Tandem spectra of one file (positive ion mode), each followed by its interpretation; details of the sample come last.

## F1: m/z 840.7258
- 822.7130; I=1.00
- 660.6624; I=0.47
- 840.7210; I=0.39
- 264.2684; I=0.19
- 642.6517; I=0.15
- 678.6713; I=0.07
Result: Ion formula C50H98NO8+; adduct and structure open. tR 8.9 min.

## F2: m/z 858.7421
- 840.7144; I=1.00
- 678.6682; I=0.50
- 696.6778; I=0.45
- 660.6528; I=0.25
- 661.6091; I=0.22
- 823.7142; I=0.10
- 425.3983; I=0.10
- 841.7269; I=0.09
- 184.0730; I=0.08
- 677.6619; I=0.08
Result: Tentative composition C49H101N3O6P+. Another ion of the same compound would help confirm this. tR 8.8 min.
Peaks: m/z 425.3983 C27H53O3+; m/z 677.6619 C48H85O+ (CH16N3O5P lost)

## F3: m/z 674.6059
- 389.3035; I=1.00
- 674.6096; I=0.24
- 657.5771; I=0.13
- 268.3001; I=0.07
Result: Likely formula C43H76O4 ([M+NH4]+, ion C43H80NO4+). tR 8.9 min.
Peaks: m/z 268.3001 C18H38N+; m/z 389.3035 C25H41O3+; m/z 674.6096 C43H80NO4+ precursor

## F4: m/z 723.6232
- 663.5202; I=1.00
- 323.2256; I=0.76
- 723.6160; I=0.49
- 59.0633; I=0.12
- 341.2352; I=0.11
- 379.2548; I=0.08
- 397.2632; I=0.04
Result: Tentative composition C43H83N2O6+. Another ion of the same compound would help confirm this. tR 8.9 min.

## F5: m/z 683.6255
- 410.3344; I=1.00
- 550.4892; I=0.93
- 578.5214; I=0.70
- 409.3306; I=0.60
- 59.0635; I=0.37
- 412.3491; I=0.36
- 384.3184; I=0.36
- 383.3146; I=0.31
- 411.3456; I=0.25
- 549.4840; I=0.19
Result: Tentative composition C44H84NaO3+. Another ion of the same compound would help confirm this. Much of the strong signal is not assigned to this ion. tR 8.9 min.

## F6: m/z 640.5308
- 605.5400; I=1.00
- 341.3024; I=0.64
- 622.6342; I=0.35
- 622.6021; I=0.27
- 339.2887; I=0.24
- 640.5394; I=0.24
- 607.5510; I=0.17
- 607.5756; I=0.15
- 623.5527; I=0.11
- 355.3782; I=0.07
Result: Likely inorganic or metal-containing ion. tR 8.9 min.

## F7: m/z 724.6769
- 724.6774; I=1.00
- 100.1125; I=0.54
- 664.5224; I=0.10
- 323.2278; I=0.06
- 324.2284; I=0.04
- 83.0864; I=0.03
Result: Low-mass fragments fit 100.1125 C6H14N+, 83.0864 C6H11+. Ranked ion formulas (unconfirmed): C45H90NO5+ (59% of fragment height). tR 8.9 min.

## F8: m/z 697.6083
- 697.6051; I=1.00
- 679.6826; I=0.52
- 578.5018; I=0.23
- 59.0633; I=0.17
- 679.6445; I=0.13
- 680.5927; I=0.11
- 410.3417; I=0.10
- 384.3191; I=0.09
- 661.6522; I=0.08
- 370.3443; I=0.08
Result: Ion formula C41H81N2O6+; adduct and structure open. Another ion of the same compound would help confirm this. tR 8.9 min.

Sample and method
Organism: Mus musculus
Study design: Male mice of three strains (BKS, BL6, BTBR) with wild-type or db/+ or ob/+ genotypes were fed a control diet or a 54% lard high-fat diet for about 32 weeks. Lipidomics of sciatic nerve was used to find lipid changes linked to diet-induced peripheral neuropathy.
This injection: time: 36 weeks of age; material: sciatic nerve; treatment: control diet; strain: BTBR; method: QTOF positive mode; genotype: wild type
Title: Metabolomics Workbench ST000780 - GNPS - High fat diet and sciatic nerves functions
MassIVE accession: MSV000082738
